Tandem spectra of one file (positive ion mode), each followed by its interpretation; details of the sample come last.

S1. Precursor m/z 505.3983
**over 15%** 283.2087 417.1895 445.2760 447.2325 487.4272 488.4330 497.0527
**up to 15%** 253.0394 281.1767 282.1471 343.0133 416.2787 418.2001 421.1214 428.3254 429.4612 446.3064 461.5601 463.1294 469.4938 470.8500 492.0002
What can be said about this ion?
Best ion formula, uncertain: C30H53N2O4+. A better scan would help confirm this. Some main peaks are unassigned, so the spectrum may be mixed. Eluted at 24.8 min.

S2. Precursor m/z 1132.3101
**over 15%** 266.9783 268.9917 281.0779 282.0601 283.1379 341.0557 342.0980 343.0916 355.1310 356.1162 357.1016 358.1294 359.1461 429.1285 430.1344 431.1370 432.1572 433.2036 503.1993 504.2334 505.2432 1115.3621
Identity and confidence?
Reads as siloxane background ion. A better scan would help confirm this. Eluted at 25.3 min.

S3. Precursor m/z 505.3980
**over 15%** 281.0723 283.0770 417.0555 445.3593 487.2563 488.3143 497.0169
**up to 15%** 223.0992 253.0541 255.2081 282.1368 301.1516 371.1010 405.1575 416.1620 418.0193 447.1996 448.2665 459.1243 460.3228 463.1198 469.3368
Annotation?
Best ion formula, uncertain: C30H53N2O4+. A better scan would help confirm this. Some main peaks are unassigned, so the spectrum may be mixed. Eluted at 25.5 min.

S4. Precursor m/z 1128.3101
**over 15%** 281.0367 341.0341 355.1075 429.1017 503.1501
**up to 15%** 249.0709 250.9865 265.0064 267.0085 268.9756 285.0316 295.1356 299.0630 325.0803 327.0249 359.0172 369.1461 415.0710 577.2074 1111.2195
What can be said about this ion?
Reads as siloxane background ion. A better scan would help confirm this. Eluted at 25.3 min.

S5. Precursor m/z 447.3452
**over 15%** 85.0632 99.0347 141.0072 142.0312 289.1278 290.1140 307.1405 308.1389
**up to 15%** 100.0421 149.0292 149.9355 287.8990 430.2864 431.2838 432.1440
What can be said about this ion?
Best ion formula, uncertain: C28H47O4+. A better scan would help confirm this. Some main peaks are unassigned, so the spectrum may be mixed. Eluted at 24.7 min.

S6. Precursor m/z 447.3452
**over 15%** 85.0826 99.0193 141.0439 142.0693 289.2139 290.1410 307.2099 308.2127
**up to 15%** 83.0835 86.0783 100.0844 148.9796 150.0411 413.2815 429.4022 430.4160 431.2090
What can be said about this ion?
Best ion formula, uncertain: C28H47O4+. Some main peaks are unassigned, so the spectrum may be mixed. Eluted at 22.5 min.

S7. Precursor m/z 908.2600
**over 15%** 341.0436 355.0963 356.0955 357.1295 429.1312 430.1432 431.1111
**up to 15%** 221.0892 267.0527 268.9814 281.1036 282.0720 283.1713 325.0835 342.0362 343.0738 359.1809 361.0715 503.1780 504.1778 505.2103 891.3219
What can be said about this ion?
Reads as siloxane background ion. A better scan would help confirm this. Eluted at 24.1 min.

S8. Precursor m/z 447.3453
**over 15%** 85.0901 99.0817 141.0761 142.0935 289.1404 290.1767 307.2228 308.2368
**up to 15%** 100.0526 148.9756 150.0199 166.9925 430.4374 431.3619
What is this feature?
Best ion formula, uncertain: C28H47O4+. Some main peaks are unassigned, so the spectrum may be mixed. Eluted at 25.2 min.

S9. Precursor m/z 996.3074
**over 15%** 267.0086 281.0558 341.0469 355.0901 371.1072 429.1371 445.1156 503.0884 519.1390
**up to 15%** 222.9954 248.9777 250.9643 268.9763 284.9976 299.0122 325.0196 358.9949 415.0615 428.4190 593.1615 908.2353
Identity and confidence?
Reads as siloxane background ion. A better scan would help confirm this. Eluted at 22.8 min.

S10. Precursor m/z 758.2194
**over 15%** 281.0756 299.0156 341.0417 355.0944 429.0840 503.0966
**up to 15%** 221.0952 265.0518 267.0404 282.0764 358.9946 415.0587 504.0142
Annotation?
Reads as siloxane background ion. A better scan would help confirm this. Eluted at 22.5 min.

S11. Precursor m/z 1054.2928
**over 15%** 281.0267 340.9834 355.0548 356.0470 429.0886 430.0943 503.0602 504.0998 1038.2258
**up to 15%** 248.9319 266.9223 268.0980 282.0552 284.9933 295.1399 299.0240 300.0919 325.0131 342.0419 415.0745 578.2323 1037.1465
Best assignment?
Reads as siloxane background ion. A better scan would help confirm this. Eluted at 25.1 min.

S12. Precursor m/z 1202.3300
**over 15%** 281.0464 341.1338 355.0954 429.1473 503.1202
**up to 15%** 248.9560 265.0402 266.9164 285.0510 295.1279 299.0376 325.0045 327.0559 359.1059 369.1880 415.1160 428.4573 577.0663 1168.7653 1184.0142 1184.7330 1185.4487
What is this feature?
Reads as siloxane background ion. A better scan would help confirm this. Eluted at 25.8 min.

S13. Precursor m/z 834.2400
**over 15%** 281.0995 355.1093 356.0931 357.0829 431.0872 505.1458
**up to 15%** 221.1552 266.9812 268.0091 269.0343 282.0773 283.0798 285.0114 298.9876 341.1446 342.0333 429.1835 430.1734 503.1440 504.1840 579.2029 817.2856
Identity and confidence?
Reads as siloxane background ion. A better scan would help confirm this. Eluted at 23.5 min.

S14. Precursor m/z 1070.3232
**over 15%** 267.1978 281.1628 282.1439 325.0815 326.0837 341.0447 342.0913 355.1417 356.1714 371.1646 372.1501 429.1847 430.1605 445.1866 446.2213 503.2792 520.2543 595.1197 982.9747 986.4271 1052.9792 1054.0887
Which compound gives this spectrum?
Reads as siloxane background ion. A better scan would help confirm this. Eluted at 23.4 min.

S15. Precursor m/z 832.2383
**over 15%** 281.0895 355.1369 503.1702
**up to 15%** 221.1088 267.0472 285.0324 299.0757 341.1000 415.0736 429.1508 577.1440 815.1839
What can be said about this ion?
Reads as siloxane background ion. A better scan would help confirm this. Eluted at 23.3 min.

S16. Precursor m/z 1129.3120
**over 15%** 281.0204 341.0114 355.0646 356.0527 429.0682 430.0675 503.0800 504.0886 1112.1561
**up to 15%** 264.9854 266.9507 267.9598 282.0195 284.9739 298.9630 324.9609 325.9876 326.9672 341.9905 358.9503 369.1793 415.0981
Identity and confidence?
Reads as siloxane background ion. A better scan would help confirm this. Eluted at 25.3 min.

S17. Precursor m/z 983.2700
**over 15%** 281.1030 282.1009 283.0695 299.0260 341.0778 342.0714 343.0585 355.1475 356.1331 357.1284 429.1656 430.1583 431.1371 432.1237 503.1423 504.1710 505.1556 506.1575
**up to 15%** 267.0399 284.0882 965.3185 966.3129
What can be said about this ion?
Reads as siloxane background ion. A better scan would help confirm this. Eluted at 24.4 min.

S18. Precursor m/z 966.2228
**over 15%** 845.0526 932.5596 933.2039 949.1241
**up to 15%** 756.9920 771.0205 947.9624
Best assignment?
Reads as siloxane background ion. A better scan would help confirm this. Eluted at 23.2 min.

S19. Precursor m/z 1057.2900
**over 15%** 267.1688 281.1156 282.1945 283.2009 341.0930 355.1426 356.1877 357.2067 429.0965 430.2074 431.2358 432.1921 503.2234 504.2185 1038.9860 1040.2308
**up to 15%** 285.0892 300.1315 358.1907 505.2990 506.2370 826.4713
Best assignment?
Reads as siloxane background ion. A better scan would help confirm this. Eluted at 25.1 min.

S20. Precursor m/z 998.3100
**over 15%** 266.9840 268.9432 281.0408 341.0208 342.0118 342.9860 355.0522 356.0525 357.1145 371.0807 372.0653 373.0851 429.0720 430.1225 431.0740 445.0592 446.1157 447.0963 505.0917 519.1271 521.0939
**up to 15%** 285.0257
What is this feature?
Reads as siloxane background ion. A better scan would help confirm this. Eluted at 22.9 min.

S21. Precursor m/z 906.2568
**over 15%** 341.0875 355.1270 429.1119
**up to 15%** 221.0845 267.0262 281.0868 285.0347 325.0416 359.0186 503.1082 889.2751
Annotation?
Reads as siloxane background ion. A better scan would help confirm this. Eluted at 23.9 min.

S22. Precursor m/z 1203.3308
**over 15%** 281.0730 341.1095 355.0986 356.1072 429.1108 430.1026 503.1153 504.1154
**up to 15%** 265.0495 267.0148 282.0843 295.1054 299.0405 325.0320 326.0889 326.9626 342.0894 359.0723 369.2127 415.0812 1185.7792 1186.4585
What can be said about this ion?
Reads as siloxane background ion. A better scan would help confirm this. Eluted at 25.7 min.

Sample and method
Mass spectrometer: LTQ Velos ETD
Run type: blank
Method: LC-MS/MS lipidomics, positive mode
Title: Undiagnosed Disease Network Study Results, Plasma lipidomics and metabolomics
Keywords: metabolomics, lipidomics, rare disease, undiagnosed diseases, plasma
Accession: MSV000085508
